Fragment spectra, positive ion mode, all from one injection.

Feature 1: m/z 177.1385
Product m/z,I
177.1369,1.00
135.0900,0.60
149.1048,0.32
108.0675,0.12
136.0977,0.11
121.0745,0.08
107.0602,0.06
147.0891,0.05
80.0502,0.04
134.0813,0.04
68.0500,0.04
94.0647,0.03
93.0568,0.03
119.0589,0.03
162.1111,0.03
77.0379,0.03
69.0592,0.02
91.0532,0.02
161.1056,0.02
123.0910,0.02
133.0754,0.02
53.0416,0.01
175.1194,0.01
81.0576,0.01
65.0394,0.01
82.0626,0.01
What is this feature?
Fragments with one fitting formula: 136.0977 C5H14NO3+, 107.0602 C6H7N2+, 94.0647 C6H8N+, 80.0502 C5H6N+, 68.0500 C4H6N+. Observed at 3.0 min.

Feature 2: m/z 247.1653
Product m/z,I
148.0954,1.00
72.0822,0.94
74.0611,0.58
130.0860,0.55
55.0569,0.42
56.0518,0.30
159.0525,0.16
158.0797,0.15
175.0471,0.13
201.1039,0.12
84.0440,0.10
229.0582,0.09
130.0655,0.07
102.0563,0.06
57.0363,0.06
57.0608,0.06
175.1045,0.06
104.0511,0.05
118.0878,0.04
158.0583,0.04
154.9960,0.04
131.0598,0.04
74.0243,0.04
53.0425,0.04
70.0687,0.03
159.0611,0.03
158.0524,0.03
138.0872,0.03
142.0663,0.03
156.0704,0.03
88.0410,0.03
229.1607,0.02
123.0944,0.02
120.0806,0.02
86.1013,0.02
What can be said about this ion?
Fragments with one fitting formula: 102.0563 C4H8NO2+, 84.0440 C4H6NO+, 74.0611 C3H8NO+. Observed at 3.0 min.

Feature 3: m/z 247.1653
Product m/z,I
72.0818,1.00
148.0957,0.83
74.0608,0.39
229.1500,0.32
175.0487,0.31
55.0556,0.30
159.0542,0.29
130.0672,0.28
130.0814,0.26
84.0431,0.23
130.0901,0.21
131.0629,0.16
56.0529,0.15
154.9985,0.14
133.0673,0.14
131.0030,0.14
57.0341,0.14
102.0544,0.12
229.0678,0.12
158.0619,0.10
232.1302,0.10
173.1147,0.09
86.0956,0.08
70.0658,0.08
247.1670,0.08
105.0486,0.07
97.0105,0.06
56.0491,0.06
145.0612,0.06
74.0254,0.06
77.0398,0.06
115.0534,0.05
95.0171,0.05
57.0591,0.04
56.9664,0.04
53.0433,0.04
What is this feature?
Ion formula probably C11H23N2O4+. Observed at 3.0 min.

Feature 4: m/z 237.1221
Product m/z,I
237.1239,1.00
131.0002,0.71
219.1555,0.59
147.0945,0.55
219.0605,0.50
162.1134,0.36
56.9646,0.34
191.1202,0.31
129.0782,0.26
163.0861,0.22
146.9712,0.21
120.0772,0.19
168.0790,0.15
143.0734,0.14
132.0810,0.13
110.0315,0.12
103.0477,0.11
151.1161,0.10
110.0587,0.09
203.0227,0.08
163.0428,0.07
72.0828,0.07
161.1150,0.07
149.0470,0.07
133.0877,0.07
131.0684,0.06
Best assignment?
Ion formula C12H17N2O3+; adduct and structure open. A better scan would help confirm this. Observed at 3.0 min.

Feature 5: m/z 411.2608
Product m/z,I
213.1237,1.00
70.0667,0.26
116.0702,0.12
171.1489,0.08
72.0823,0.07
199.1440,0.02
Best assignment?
[M+H]+ of C20H34N4O5; probably CC(C)C(N)C(=O)NC(C(=O)N1CCCC1C(=O)N1CCCC1C(=O)O)C(C)C or a near isomer. Likely class: Polypeptides. Observed at 3.1 min.
Candidates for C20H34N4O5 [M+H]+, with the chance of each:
CC(C)C(N)C(=O)NC(C(=O)N1CCCC1C(=O)N1CCCC1C(=O)O)C(C)C, p=0.76
other, p=0.24
Peak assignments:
116.0702 = C5H10NO2+
171.1489 = C9H19N2O+
213.1237 = C10H17N2O3+

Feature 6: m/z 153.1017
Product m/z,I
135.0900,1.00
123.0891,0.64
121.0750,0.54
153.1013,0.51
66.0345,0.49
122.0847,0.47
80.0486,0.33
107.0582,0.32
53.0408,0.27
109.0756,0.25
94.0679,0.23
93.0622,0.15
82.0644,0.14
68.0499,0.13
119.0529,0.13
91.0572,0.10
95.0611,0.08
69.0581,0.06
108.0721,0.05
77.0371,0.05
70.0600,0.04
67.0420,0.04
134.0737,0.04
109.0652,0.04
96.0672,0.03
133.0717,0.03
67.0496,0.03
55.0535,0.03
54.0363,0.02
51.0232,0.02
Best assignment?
C8H13N2O+; most likely C8H12N2O as [M+H]+. No structure assigned. Observed at 3.1 min.

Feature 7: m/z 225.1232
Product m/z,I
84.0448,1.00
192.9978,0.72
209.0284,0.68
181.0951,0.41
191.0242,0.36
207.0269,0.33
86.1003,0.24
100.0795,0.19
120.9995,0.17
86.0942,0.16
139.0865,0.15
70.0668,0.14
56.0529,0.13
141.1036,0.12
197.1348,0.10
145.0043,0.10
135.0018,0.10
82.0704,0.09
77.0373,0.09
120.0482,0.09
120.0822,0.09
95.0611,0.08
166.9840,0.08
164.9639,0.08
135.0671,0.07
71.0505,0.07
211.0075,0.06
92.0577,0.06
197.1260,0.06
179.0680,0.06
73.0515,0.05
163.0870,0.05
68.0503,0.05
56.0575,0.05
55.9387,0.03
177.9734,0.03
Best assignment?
C11H17N2O3+; most likely C11H16N2O3 as [M+H]+. No structure assigned. Some main peaks are unassigned, so the spectrum may be mixed. Observed at 3.1 min.

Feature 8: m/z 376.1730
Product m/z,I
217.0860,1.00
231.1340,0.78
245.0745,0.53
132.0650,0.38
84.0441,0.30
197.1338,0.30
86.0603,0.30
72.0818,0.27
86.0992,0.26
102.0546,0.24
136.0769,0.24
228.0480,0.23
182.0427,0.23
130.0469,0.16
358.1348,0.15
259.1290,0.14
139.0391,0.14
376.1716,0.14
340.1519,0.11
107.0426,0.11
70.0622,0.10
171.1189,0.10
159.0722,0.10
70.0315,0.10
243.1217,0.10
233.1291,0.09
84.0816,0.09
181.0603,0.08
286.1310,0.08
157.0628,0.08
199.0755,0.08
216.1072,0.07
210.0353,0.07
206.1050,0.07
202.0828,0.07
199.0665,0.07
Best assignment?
Mass differences fit 2 H2O to 340.1519. Fragments with one fitting formula: 136.0769 C8H10NO+, 132.0650 C5H10NO3+, 102.0546 C4H8NO2+, 86.0603 C4H8NO+, 84.0816 C5H10N+, 84.0441 C4H6NO+, 72.0818 C4H10N+. Commonly read as 136.0769 (tyrosine immonium), 84.0441 (glutamate or glutamine fragment), though other structures fit. Observed at 3.1 min.

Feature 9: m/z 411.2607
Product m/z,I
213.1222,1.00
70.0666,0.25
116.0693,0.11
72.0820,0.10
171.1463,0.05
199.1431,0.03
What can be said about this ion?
[M+H]+ of C20H34N4O5; probably CC(C)C(N)C(=O)NC(C(=O)N1CCCC1C(=O)N1CCCC1C(=O)O)C(C)C or a near isomer. Likely class: Polypeptides. Observed at 3.1 min.
Candidates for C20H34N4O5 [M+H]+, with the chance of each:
CC(C)C(N)C(=O)NC(C(=O)N1CCCC1C(=O)N1CCCC1C(=O)O)C(C)C, p=0.76
other, p=0.24
Peak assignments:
72.0820 = C4H10N+
213.1222 = C10H17N2O3+

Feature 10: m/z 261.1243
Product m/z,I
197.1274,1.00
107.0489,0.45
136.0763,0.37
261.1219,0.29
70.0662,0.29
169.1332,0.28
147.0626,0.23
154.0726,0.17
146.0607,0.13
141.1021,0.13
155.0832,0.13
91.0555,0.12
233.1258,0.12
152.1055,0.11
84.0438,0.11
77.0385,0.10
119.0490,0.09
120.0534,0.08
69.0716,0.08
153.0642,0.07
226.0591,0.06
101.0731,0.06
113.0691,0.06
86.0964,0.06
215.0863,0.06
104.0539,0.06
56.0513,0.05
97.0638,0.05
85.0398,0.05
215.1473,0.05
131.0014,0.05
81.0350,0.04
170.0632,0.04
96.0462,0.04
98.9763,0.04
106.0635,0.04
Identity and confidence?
Ion formula C14H17N2O3+; adduct and structure open. Observed at 3.1 min.

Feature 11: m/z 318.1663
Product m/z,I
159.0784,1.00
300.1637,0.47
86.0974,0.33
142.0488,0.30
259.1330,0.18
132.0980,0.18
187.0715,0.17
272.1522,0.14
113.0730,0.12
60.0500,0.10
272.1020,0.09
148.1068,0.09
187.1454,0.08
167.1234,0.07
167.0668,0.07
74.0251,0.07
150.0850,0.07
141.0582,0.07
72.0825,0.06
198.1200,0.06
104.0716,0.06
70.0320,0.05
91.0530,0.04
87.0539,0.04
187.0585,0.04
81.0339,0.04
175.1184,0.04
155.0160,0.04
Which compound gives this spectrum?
Ion formula probably C13H24N3O6+. This spectrum alone may not be enough to confirm it. Observed at 3.1 min.
Peak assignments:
86.0974 = C5H12N+
104.0716 = C4H10NO2+
159.0784 = C9H9N3+•
167.0668 = C4H11N2O5+
187.0715 = C7H11N2O4+
187.1454 = C9H19N2O2+

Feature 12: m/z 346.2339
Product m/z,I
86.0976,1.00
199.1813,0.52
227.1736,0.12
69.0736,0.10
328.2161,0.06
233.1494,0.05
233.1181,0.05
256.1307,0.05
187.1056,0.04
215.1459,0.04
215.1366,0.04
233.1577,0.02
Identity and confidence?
C16H32N3O5+; most likely C16H31N3O5 as [M+H]+. No structure assigned. Likely class: Polypeptides. A better scan would help confirm this. Observed at 3.2 min.
Peak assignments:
86.0976 = C5H12N+
199.1813 = C11H23N2O+
233.1494 = C10H21N2O4+

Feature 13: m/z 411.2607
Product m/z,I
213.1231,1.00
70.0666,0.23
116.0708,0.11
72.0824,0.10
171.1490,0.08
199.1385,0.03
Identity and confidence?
[M+H]+ of C20H34N4O5; probably CC(C)C(N)C(=O)NC(C(=O)N1CCCC1C(=O)N1CCCC1C(=O)O)C(C)C or a near isomer. Likely class: Polypeptides. Observed at 3.2 min.
Candidates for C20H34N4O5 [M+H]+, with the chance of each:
CC(C)C(N)C(=O)NC(C(=O)N1CCCC1C(=O)N1CCCC1C(=O)O)C(C)C, p=0.76
other, p=0.24
Peak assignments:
116.0708 = C5H10NO2+
171.1490 = C9H19N2O+
213.1231 = C10H17N2O3+

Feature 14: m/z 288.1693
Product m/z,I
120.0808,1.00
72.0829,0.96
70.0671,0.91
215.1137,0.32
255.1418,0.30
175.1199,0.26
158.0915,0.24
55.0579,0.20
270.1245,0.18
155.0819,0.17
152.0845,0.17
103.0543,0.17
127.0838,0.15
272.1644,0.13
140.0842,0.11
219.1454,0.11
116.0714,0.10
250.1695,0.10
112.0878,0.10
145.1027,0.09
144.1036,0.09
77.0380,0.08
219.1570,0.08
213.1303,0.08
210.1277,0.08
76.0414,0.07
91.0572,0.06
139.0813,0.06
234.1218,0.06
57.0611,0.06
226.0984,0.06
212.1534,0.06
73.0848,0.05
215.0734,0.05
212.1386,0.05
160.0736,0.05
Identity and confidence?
Fragments with one fitting formula: 120.0808 C8H10N+, 116.0714 C5H10NO2+, 103.0543 C8H7+. Commonly read as 120.0808 (phenylalanine immonium), though other structures fit. Observed at 3.2 min.

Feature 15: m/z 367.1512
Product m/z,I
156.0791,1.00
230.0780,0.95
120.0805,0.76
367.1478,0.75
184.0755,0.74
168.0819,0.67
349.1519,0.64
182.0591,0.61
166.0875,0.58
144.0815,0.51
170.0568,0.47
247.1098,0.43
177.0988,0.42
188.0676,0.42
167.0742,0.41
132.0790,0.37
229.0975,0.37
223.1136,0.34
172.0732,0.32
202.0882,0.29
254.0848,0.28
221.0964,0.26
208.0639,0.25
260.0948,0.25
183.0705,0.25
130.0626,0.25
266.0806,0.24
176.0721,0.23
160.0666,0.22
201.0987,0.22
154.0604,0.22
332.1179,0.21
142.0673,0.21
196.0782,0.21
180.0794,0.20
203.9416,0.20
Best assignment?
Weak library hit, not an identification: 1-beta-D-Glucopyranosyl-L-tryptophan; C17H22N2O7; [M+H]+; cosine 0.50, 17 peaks. Ranked ion formulas (unconfirmed): C17H23N2O7+, score 0.12. Fragments with one fitting formula: 166.0875 C9H12NO2+, 144.0815 C10H10N+, 120.0805 C8H10N+. Commonly read as 120.0805 (phenylalanine immonium), though other structures fit. Observed at 3.2 min.

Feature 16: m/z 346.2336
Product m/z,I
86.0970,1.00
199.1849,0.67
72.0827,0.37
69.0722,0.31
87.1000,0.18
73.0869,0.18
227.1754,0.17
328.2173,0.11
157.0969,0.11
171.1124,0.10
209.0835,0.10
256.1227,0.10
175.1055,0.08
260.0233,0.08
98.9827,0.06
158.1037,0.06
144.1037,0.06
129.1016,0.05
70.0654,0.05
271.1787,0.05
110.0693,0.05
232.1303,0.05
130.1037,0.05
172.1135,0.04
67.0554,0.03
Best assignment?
Ion formula probably C16H32N3O5+. This spectrum alone may not be enough to confirm it. Observed at 3.2 min.

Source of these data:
Source given for the study: vinegar
Instrument: Agilent 5977B,  TripleTOF5600
Material: commercial vinegar
Dataset: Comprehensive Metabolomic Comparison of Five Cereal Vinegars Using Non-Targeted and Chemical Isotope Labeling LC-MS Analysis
